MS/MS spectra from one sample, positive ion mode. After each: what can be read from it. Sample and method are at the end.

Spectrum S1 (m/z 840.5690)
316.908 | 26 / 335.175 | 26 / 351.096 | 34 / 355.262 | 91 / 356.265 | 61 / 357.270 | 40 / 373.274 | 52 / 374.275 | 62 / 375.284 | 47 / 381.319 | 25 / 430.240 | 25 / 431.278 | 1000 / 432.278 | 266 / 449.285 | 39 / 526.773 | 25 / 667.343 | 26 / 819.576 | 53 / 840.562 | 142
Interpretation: Best ion formula, uncertain: C48H80NaO10+. The selected precursor is its M+1 isotope peak. Eluted at 320 s.

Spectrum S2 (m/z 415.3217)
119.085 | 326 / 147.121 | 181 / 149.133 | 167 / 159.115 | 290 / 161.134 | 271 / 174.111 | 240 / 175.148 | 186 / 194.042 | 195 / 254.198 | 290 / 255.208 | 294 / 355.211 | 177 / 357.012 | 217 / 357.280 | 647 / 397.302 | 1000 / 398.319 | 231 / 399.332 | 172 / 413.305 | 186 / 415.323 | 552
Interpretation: Best ion formula, uncertain: C27H43O3+. Much of the strong signal is not assigned to this ion. Eluted at 334 s.

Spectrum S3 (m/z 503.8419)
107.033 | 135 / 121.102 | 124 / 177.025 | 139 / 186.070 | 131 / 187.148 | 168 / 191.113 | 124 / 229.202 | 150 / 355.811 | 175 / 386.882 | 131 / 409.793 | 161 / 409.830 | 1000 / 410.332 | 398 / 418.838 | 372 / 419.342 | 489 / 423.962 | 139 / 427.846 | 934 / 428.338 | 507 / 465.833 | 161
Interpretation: By mass alone: 121.102 C9H13+, 107.033 C3H7O4+. Eluted at 342 s.

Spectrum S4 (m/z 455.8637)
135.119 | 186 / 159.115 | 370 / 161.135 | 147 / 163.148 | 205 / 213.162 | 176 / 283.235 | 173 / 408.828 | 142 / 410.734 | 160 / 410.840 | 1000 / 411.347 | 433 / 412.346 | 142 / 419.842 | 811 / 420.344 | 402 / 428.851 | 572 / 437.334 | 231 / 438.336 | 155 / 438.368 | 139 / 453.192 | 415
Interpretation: Precursor loses HCN to 428.851, 2 H2O to 419.842, CH3NO to 410.840. By mass alone: 163.148 C12H19+. Eluted at 343 s.

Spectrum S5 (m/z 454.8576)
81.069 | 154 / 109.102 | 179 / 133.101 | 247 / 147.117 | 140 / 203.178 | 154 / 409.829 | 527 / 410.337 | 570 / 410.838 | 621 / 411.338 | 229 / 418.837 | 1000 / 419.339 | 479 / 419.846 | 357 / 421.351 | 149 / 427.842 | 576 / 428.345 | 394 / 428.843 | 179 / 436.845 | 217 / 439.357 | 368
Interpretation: Precursor loses H2O to 436.845, 2 H2O to 418.837. By mass alone: 147.117 C11H15+, 133.101 C10H13+. Eluted at 346 s.

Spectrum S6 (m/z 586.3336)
122.061 | 138 / 140.070 | 147 = C7H10NO2+ / 158.082 | 462 / 159.084 | 100 / 176.092 | 332 = C7H14NO4+ / 284.319 | 68 / 313.274 | 1000 = C19H37O3+ / 314.273 | 255 / 514.291 | 112 = C26H45NO7P+ (H8O4 lost) / 515.295 | 62 = C23H48O10P+ (C3H5NO lost) / 532.301 | 646 = C26H47NO8P+ (3 H2O lost) / 533.310 | 228 = C23H50O11P+ (C3H3N lost) / 534.300 | 95 = C22H49NO11P+ (C4H4 lost) / 550.311 | 82 = C26H49NO9P+ (2 H2O lost) / 568.356 | 71 / 583.369 | 65 / 584.347 | 70 / 586.336 | 968 = C26H53NO11P+ precursor
Interpretation: Ion C26H53NO11P+, likely [M+H]+ of C26H52NO11P; structure open. Likely class: Glycerophospholipids. Eluted at 425 s.

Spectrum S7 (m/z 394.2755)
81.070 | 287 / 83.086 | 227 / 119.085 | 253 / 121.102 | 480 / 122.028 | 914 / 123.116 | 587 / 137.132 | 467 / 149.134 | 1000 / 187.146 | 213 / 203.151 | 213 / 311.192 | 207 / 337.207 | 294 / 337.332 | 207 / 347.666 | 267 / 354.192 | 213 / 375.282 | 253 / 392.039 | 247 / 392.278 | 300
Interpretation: Best ion formula, uncertain: C23H40NO2S+. This scan alone may not settle the call. Eluted at 443 s.

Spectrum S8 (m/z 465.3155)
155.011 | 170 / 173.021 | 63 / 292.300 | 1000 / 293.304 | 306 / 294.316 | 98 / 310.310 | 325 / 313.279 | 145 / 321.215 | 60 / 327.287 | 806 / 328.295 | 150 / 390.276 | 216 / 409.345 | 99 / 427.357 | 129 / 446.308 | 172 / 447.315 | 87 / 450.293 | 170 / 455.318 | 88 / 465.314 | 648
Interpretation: Tentatively the lipid LPE O-18:2 (C23H46NO6P, [M+H]+). The selected precursor is its M+1 isotope peak. Eluted at 459 s.

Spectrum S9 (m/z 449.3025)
98.984 | 121 = H4O4P+ / 121.102 | 102 = C9H13+ / 123.114 | 128 / 127.017 | 157 / 133.097 | 119 / 155.011 | 565 = C3H8O5P+ / 165.163 | 102 = C12H21+ / 183.042 | 1000 = C5H12O5P+ / 201.052 | 537 = C5H14O6P+ / 219.180 | 209 / 257.236 | 97 / 287.240 | 95 / 305.280 | 90 / 409.345 | 470 / 410.348 | 93 / 435.261 | 100 / 447.287 | 178 / 449.306 | 468 = C23H46O6P+ precursor
Interpretation: Best ion formula, uncertain: C23H46O6P+. Eluted at 583 s.
Chance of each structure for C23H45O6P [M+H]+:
  CCCCCCCCC=CCCCCCCCC1OCC(COP(=O)(OC)OC)O1 0.31
  none of these 0.69

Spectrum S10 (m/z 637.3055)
147.116 | 46 = C11H15+ / 161.127 | 12 / 175.014 | 22 = C6H8O4P+ / 239.046 | 27 = C11H12O4P+ / 337.023 | 144 / 338.028 | 27 / 351.171 | 16 / 393.089 | 134 = C15H23O8P2+ / 394.092 | 30 / 463.372 | 12 / 469.130 | 18 / 525.178 | 73 = C25H35O8P2+ / 526.185 | 35 / 581.241 | 389 = C29H43O8P2+ (C4H8 lost) / 582.244 | 120 / 583.245 | 20 / 584.253 | 13 / 637.305 | 1000 = C33H51O8P2+ precursor
Interpretation: Best ion formula, uncertain: C33H51O8P2+. Eluted at 596 s.
Chance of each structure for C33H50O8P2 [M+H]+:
  CC(C)(C)c1ccc(OP2(=O)OCC3(CO2)COP(=O)(Oc2ccc(C(C)(C)C)cc2C(C)(C)C)OC3)c(C(C)(C)C)c1 0.28
  none of these 0.72

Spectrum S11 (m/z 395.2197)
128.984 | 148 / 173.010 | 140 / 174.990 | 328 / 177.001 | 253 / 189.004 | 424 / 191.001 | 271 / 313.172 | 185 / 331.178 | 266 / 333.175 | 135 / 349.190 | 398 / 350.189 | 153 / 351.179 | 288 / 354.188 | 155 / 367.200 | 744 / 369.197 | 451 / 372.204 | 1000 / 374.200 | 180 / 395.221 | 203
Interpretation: Reads as iron adduct ion (FeC17H38N3O2Na+). Eluted at 600 s.

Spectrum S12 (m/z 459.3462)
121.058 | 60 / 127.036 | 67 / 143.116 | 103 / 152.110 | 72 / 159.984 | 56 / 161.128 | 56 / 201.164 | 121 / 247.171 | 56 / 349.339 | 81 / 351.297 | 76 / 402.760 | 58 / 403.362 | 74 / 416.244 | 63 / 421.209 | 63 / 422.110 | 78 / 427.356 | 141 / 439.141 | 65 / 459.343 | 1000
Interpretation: Best ion formula, uncertain: C29H47O4+. Eluted at 623 s.

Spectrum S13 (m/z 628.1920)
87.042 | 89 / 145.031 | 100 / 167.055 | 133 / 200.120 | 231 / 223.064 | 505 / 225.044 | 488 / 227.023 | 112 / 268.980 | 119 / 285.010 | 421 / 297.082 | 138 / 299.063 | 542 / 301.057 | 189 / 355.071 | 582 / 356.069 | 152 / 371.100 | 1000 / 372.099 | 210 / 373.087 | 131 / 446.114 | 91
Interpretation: Reads as siloxane background ion. Eluted at 666 s.

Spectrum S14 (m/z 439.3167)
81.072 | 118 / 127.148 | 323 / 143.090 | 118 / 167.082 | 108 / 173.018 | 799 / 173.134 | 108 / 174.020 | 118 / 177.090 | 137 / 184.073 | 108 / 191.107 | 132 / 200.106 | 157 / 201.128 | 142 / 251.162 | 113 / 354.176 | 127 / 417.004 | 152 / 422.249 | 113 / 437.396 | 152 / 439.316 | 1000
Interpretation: By mass alone: 127.148 C9H19+. Eluted at 749 s.

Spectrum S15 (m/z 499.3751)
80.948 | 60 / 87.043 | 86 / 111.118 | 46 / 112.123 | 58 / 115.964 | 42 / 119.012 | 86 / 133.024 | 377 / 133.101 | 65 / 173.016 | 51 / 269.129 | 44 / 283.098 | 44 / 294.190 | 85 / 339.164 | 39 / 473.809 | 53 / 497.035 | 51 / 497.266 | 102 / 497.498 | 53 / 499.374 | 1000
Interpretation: By mass alone: 133.101 C10H13+, 111.118 C8H15+, 87.043 C4H7O2+. Eluted at 825 s.

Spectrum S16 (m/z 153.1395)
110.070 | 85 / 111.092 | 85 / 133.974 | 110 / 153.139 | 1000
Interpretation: Best ion formula, uncertain: C9H17N2+. This scan alone may not settle the call. Eluted at 833 s.

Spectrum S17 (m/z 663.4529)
251.047 | 142 / 288.193 | 75 / 315.196 | 95 / 327.084 | 186 / 383.141 | 303 = C22H24O4P+ / 384.146 | 106 / 439.147 | 91 / 439.206 | 551 = C26H32O4P+ / 440.228 | 179 / 495.267 | 724 = C30H40O4P+ / 496.272 | 142 / 551.328 | 688 = C34H48O4P+ / 552.325 | 126 / 553.331 | 111 / 593.139 | 82 / 607.395 | 491 / 608.405 | 84 / 663.457 | 1000 = C42H64O4P+ precursor
Interpretation: Tentatively Tris(2,4-di-tert-butylphenyl)phosphate, CC(C)(C)c1ccc(OP(=O)(Oc2ccc(C(C)(C)C)cc2C(C)(C)C)Oc2ccc(C(C)(C)C)cc2C(C)(C)C)c(C(C)(C)C)c1 (C42H63O4P, [M+H]+). Eluted at 861 s.
Chance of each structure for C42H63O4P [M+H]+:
  Tris(2,4-di-tert-butylphenyl)phosphate, CC(C)(C)c1ccc(OP(=O)(Oc2ccc(C(C)(C)C)cc2C(C)(C)C)Oc2ccc(C(C)(C)C)cc2C(C)(C)C)c(C(C)(C)C)c1 0.52
  tris(2,6-ditert-butylphenyl) phosphate, CC(C)(C)c1cccc(C(C)(C)C)c1OP(=O)(Oc1c(C(C)(C)C)cccc1C(C)(C)C)Oc1c(C(C)(C)C)cccc1C(C)(C)C 0.04
  none of these 0.44

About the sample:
Species: Mus musculus
MS platform: maXis
Study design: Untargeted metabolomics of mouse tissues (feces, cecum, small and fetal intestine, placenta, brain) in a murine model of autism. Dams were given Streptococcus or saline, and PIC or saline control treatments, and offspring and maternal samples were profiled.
Material: feces
Title: CalTech murine model autism study
Repository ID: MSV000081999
